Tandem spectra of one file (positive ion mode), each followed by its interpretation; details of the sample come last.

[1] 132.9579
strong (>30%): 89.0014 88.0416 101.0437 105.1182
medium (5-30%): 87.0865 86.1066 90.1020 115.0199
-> Likely inorganic or metal-containing ion. A better scan would help confirm this. Estimated probability 0.58. It comes off at 591 s.

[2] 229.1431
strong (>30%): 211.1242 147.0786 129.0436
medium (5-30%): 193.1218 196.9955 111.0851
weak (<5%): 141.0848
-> Ion formula probably C12H21O4+. A better scan would help confirm this. Some main peaks are unassigned, so the spectrum may be mixed. It comes off at 591 s.

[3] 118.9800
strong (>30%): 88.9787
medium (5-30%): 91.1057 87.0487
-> Likely inorganic or metal-containing ion. A better scan would help confirm this. Estimated probability 0.78. It comes off at 592 s.

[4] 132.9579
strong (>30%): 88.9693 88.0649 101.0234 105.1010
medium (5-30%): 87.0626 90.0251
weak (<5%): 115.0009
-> Likely inorganic or metal-containing ion. A better scan would help confirm this. Estimated probability 0.65. It comes off at 592 s.

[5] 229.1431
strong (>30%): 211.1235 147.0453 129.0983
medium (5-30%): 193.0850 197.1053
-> Ion formula probably C12H21O4+. A better scan would help confirm this. Some main peaks are unassigned, so the spectrum may be mixed. It comes off at 592 s.

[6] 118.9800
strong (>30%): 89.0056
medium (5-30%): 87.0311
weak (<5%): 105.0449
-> Likely inorganic or metal-containing ion. A better scan would help confirm this. Estimated probability 0.78. It comes off at 593 s.

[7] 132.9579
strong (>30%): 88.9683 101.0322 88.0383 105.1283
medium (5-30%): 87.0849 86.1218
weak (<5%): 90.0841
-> Likely inorganic or metal-containing ion. A better scan would help confirm this. Estimated probability 0.68. It comes off at 593 s.

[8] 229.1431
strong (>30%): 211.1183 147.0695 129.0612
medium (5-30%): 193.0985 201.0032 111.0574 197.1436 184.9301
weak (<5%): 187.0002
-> Ion formula probably C12H21O4+. A better scan would help confirm this. Some main peaks are unassigned, so the spectrum may be mixed. It comes off at 593 s.

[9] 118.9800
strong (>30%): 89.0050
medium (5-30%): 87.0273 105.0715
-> Likely inorganic or metal-containing ion. A better scan would help confirm this. Estimated probability 0.78. It comes off at 594 s.

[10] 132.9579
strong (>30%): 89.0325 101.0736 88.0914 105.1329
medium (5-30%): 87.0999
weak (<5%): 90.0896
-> Likely inorganic or metal-containing ion. A better scan would help confirm this. Estimated probability 0.66. It comes off at 594 s.

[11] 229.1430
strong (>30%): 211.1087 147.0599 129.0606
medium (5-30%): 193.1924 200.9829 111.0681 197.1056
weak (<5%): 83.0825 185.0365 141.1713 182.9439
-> Composition C12H21O4+; not identified further. A better scan would help confirm this. Some main peaks are unassigned, so the spectrum may be mixed. It comes off at 594 s.

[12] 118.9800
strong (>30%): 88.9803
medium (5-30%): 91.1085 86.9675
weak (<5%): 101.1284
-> Likely inorganic or metal-containing ion. Estimated probability 0.65. It comes off at 595 s.

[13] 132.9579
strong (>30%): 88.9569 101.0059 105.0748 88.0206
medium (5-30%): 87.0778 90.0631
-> Likely inorganic or metal-containing ion. A better scan would help confirm this. Estimated probability 0.77. It comes off at 595 s.

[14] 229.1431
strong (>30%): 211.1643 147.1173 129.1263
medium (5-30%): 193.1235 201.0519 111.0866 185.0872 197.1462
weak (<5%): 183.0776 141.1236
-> Composition C12H21O4+; not identified further. A better scan would help confirm this. Some main peaks are unassigned, so the spectrum may be mixed. It comes off at 595 s.

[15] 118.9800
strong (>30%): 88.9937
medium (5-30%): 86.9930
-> Likely inorganic or metal-containing ion. A better scan would help confirm this. Estimated probability 0.78. It comes off at 596 s.

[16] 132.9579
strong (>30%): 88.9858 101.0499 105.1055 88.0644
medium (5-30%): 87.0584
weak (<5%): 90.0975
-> Likely inorganic or metal-containing ion. A better scan would help confirm this. Estimated probability 0.69. It comes off at 596 s.

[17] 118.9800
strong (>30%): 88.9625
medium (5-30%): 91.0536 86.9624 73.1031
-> Likely inorganic or metal-containing ion. A better scan would help confirm this. Estimated probability 0.78. It comes off at 597 s.

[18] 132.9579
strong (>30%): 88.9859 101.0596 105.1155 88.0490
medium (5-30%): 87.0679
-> Likely inorganic or metal-containing ion. A better scan would help confirm this. Estimated probability 0.73. It comes off at 597 s.

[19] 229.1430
strong (>30%): 211.1327 [C12H19O3+] 147.0956 129.0583
medium (5-30%): 193.1138 201.0473 196.9932 111.0986
weak (<5%): 183.0539 185.0867 83.1067
-> Likely formula C12H20O4 ([M+H]+, ion C12H21O4+). A better scan would help confirm this. Estimated probability 0.70. It comes off at 597 s.

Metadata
Organism: Homo sapiens
Acquired on: LTQ Orbitrap Velos (Thermo Scientific)
Preparation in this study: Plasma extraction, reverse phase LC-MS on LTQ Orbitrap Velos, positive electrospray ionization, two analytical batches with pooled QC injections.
Sample metadata: material: maternal plasma
Project: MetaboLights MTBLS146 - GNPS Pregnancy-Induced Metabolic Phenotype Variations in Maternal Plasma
